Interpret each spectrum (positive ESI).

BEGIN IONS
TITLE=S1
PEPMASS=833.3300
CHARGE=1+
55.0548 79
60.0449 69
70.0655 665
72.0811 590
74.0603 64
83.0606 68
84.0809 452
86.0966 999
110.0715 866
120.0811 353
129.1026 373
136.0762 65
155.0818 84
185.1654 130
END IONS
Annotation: Low-mass fragments fit 155.0818 C7H11N2O2+, 136.0762 C8H10NO+, 129.1026 C6H13N2O+, 120.0811 C8H10N+, 110.0715 C5H8N3+, 86.0966 C5H12N+, 84.0809 C5H10N+, 83.0606 C4H7N2+, 74.0603 C3H8NO+, 72.0811 C4H10N+, 70.0655 C4H8N+, 60.0449 C2H6NO+, 55.0548 C4H7+. Retention time: 3.6 min.

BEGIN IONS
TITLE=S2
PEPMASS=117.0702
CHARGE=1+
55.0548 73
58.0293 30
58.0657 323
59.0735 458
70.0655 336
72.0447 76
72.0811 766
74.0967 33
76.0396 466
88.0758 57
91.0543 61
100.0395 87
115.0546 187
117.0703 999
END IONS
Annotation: Low-mass fragments fit 115.0546 C9H7+, 91.0543 C7H7+. Retention time: 3.7 min.

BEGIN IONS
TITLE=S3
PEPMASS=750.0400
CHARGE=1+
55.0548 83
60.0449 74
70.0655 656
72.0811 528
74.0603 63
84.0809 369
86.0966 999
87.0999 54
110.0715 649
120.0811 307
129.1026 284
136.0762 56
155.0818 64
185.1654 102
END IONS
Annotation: Low-mass fragments fit 155.0818 C7H11N2O2+, 136.0762 C8H10NO+, 129.1026 C6H13N2O+, 120.0811 C8H10N+, 110.0715 C5H8N3+, 86.0966 C5H12N+, 84.0809 C5H10N+, 74.0603 C3H8NO+, 72.0811 C4H10N+, 70.0655 C4H8N+, 60.0449 C2H6NO+, 55.0548 C4H7+. Retention time: 3.7 min.

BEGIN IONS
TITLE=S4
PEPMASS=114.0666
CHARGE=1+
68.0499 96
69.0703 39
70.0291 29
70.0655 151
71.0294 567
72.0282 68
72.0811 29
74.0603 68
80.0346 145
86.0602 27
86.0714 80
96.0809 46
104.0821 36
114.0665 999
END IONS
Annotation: Tentative composition C4H8N3O+. This scan alone may not settle the call. Retention time: 3.7 min.

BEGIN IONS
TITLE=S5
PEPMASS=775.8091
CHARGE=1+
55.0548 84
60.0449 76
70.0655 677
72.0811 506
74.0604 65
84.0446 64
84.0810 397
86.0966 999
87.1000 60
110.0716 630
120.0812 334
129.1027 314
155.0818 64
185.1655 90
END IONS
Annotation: Low-mass fragments fit 155.0818 C7H11N2O2+, 129.1027 C6H13N2O+, 120.0812 C8H10N+, 110.0716 C5H8N3+, 86.0966 C5H12N+, 84.0810 C5H10N+, 84.0446 C4H6NO+, 74.0604 C3H8NO+, 72.0811 C4H10N+, 70.0655 C4H8N+, 60.0449 C2H6NO+, 55.0548 C4H7+. Retention time: 3.7 min.

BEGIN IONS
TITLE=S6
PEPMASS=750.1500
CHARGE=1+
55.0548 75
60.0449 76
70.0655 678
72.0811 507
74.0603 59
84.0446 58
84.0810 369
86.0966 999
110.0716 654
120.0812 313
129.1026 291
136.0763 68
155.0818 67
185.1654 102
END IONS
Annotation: Low-mass fragments fit 155.0818 C7H11N2O2+, 136.0763 C8H10NO+, 129.1026 C6H13N2O+, 120.0812 C8H10N+, 110.0716 C5H8N3+, 86.0966 C5H12N+, 84.0810 C5H10N+, 84.0446 C4H6NO+, 74.0603 C3H8NO+, 72.0811 C4H10N+, 70.0655 C4H8N+, 60.0449 C2H6NO+, 55.0548 C4H7+. Retention time: 3.7 min.

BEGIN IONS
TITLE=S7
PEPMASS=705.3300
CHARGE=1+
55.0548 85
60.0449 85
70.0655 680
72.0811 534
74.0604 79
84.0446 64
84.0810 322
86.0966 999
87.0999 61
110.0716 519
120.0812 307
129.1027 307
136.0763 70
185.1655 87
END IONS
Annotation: Low-mass fragments fit 136.0763 C8H10NO+, 129.1027 C6H13N2O+, 120.0812 C8H10N+, 110.0716 C5H8N3+, 86.0966 C5H12N+, 84.0810 C5H10N+, 84.0446 C4H6NO+, 74.0604 C3H8NO+, 72.0811 C4H10N+, 70.0655 C4H8N+, 60.0449 C2H6NO+, 55.0548 C4H7+. Retention time: 3.7 min.

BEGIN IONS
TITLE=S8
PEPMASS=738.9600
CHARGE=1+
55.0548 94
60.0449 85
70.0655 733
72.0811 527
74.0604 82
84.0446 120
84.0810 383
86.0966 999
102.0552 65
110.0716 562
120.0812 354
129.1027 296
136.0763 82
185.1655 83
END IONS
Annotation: Low-mass fragments fit 136.0763 C8H10NO+, 129.1027 C6H13N2O+, 120.0812 C8H10N+, 110.0716 C5H8N3+, 102.0552 C4H8NO2+, 86.0966 C5H12N+, 84.0810 C5H10N+, 84.0446 C4H6NO+, 74.0604 C3H8NO+, 72.0811 C4H10N+, 70.0655 C4H8N+, 60.0449 C2H6NO+, 55.0548 C4H7+. Retention time: 3.7 min.

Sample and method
Species: Mus musculus
Mass spectrometer: Q Exactive
Study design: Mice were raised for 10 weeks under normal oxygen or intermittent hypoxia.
Run details: material: pulmonary artery
Study: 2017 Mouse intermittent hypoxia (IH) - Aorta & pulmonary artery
Keywords: intermittent hypoxia, Pulmonary Artery, Aorta
Accession: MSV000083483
